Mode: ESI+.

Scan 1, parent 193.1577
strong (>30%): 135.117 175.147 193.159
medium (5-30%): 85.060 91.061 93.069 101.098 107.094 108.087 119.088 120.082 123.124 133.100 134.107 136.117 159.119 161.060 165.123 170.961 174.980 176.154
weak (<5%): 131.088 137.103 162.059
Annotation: Neutral losses: H2O to 175.147. Small ions: 135.117 C10H15+, 93.069 C7H9+. No confident formula. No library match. Retention time: 4.1 min.

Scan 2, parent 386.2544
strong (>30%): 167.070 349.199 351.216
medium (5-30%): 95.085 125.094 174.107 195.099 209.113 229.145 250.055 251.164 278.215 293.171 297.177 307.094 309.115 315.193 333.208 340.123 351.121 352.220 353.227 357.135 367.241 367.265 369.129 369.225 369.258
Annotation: Best ion formula, uncertain: C20H36NO6+. Retention time: 4.1 min.

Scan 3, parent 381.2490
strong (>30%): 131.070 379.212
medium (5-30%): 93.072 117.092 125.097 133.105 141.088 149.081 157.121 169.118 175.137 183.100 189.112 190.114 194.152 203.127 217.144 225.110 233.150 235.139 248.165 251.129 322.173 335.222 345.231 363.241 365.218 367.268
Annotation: Ion C18H37O8+, likely [M+H]+ of C18H36O8; structure open. Likely class: Organooxygen compounds. This scan alone may not settle the call. Retention time: 3.9 min.
Fragment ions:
117.092 C6H13O2+
131.070 C6H11O3+
149.081 C6H13O4+
157.121 C9H17O2+
183.100 C10H15O3+
189.112 C9H17O4+
203.127 C10H19O4+
217.144 C11H21O4+
365.218 C17H33O8+ (CH4 lost)
Possible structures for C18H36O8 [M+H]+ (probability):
CC(O)COC(C)COC(C)COC(C)COC(C)COC(C)C(=O)O (in silico), p=12%
CC(O)COC(C)COC(C)COC(C)C(=O)OC(C)COC(C)CO, p=8%
CC(O)COC(C)COC(C)COC(C)COC(C)COCCC(=O)O, p=3%
none of these, p=77%

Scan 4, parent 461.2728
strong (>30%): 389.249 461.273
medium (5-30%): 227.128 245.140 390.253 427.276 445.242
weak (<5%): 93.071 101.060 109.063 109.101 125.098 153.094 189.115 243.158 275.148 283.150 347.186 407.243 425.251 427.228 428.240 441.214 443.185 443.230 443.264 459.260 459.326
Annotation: Best ion formula, uncertain: C21H42NaO9+. This ion alone may not settle the call. Retention time: 4.3 min.
Fragment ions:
101.060 C5H9O2+
109.063 C7H9O+
109.101 C8H13+
227.128 C12H19O4+
275.148 C13H23O6+
283.150 C13H24NaO5+
445.242 C20H38NaO9+ (CH4 lost)
461.273 C21H42NaO9+ precursor

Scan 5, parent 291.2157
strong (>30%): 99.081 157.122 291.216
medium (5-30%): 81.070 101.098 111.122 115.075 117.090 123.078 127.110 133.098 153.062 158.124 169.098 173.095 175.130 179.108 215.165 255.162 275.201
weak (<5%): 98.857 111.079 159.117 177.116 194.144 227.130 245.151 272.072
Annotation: Ion C15H31O5+, likely [M+H]+ of C15H30O5; structure open. Retention time: 4.3 min.
Fragment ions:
81.070 C6H9+
99.081 C6H11O+
111.079 C7H11O+
115.075 C6H11O2+
117.090 C6H13O2+
127.110 C8H15O+
157.122 C9H17O2+
159.117 C12H15+
215.165 C12H23O3+ (C3H8O2 lost)
291.216 C15H31O5+ precursor
Possible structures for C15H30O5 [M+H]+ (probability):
C=CCOCC(C)OCC(C)OCC(C)OCC(C)O, p=30%
C=CCOCC(CC)(CO)COCC(CC)(CO)CO, p=10%
2-[2-[2-(2-prop-2-enoxypropoxy)propoxy]propoxy]propan-1-ol, C=CCOC(C)COC(C)COC(C)COC(C)CO, p=6%
none of these, p=54%

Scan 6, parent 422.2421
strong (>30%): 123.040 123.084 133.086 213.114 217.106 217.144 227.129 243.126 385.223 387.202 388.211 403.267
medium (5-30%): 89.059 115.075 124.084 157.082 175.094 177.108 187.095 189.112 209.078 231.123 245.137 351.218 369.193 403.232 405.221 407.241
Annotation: Neutral losses: H2O + NH3 to 387.202. Small ions: 89.059 C4H9O2+. Commonly read as 89.059 (polyethylene glycol unit), though other structures fit. No confident formula. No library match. Retention time: 4.0 min.

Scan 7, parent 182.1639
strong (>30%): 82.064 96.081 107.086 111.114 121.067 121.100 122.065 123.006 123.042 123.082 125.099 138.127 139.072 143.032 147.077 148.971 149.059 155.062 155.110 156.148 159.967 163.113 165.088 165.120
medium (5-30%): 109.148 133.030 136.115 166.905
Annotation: Best ion formula, uncertain: C10H20N3+. This scan alone may not settle the call. Retention time: 4.4 min.

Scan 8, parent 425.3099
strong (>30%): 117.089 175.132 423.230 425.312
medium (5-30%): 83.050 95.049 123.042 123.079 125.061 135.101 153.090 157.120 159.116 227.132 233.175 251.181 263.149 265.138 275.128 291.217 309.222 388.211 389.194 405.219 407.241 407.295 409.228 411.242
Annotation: Likely PPG (7), CC(O)COC(C)COC(C)COC(C)COC(C)COC(C)COC(C)CO (C21H44O8, [M+H]+). Retention time: 4.2 min.

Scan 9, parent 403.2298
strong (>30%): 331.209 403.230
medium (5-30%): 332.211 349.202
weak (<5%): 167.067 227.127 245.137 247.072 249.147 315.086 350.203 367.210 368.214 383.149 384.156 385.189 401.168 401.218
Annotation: Ion C18H36NaO8+, likely [M+Na]+ of C18H36O8; structure open. This scan alone may not settle the call. Retention time: 3.9 min.
Fragment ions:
167.067 C7H12NaO3+
249.147 C15H21O3+
403.230 C18H36NaO8+ precursor
Possible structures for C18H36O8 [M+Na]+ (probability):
CC(O)COC(C)COC(C)COC(C)COC(C)COCCC(=O)O, p=23%
CCC(C)COCCOCCOCCOCCOCCOCCC(=O)O, p=9%
none of these, p=68%

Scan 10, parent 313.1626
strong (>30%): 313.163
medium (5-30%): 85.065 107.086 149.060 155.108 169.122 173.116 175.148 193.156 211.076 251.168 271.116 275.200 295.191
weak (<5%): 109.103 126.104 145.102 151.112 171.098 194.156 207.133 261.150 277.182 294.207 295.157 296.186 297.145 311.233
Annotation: Best ion formula, uncertain: C14H26NaO6+. This ion alone may not settle the call. Retention time: 4.0 min.

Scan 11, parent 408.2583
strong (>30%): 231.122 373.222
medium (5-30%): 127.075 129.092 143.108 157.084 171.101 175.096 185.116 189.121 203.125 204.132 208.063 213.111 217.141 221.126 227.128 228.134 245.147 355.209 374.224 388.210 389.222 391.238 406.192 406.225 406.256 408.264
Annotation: Best ion formula, uncertain: C19H38NO8+. Retention time: 4.1 min.
Fragment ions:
127.075 C7H11O2+
129.092 C7H13O2+
157.084 C8H13O3+
171.101 C9H15O3+
175.096 C8H15O4+
185.116 C10H17O3+
213.111 C11H17O4+
231.122 C11H19O5+
355.209 C19H31O6+ (2 H2O + NH3 lost)
373.222 C19H33O7+ (H2O + NH3 lost)

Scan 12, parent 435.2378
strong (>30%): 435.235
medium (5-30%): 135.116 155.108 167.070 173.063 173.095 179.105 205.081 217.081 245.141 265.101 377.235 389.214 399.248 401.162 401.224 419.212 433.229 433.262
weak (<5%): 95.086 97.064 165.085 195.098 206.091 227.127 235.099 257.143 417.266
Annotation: Small ions: 135.116 C10H15+, 95.086 C7H11+. No confident formula. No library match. Retention time: 3.9 min.

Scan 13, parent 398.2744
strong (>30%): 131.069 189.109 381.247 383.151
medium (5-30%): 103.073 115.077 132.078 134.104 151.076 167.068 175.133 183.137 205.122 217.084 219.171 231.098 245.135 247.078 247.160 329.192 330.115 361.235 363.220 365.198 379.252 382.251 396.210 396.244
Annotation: Ion formula C18H40NO8+; adduct and structure open. This scan alone may not settle the call. Retention time: 3.9 min.

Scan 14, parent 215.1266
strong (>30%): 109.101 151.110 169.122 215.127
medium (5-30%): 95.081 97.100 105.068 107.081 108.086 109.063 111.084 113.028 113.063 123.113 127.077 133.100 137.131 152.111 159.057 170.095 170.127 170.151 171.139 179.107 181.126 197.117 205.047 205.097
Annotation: Ion formula C11H19O4+; adduct and structure open. Retention time: 3.9 min.

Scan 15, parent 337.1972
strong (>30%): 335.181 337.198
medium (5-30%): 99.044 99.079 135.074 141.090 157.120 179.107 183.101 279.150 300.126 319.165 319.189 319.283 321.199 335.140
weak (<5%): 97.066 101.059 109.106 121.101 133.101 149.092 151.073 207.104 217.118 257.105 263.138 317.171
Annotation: Small ions: 133.101 C10H13+, 121.101 C9H13+. No confident formula. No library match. Retention time: 3.7 min.

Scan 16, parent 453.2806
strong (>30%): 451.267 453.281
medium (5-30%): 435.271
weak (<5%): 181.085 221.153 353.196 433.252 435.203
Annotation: Neutral losses: H2O to 435.271. Ranked ion formulas (unconfirmed): C20H41N2O9+ 0.50. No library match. Retention time: 3.7 min.

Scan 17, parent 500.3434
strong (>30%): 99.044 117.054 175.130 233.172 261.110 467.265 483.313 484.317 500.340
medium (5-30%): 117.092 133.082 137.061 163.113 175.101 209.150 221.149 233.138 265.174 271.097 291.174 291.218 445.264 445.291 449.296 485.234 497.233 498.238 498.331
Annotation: Best ion formula, uncertain: C23H50NO10+. This ion alone may not settle the call. Retention time: 4.4 min.

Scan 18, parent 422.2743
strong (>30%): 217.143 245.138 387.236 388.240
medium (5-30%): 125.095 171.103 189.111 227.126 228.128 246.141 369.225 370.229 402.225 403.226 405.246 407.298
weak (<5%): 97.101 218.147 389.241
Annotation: Best ion formula, uncertain: C20H40NO8+. Retention time: 4.3 min.
Fragment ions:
97.101 C7H13+
125.095 C8H13O+
171.103 C12H13N+•
189.111 C9H17O4+
217.143 C11H21O4+
227.126 C12H19O4+
245.138 C12H21O5+
369.225 C20H33O6+ (2 H2O + NH3 lost)
387.236 C20H35O7+ (H2O + NH3 lost)
405.246 C20H37O8+ (NH3 lost)

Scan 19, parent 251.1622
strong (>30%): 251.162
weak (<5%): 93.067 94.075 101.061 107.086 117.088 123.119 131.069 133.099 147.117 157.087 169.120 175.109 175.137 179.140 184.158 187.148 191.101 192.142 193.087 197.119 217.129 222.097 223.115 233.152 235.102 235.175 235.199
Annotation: Best ion formula, uncertain: C15H23O3+. This scan alone may not settle the call. Retention time: 4.0 min.

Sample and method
Source given for the study: Homo sapiens
Mass spectrometer: maXis
Preparation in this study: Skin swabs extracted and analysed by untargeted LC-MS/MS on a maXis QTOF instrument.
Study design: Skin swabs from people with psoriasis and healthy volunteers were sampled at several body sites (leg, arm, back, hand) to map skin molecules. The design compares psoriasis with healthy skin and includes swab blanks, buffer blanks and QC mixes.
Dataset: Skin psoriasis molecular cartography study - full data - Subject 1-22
Tags: Skin, Psoriasis
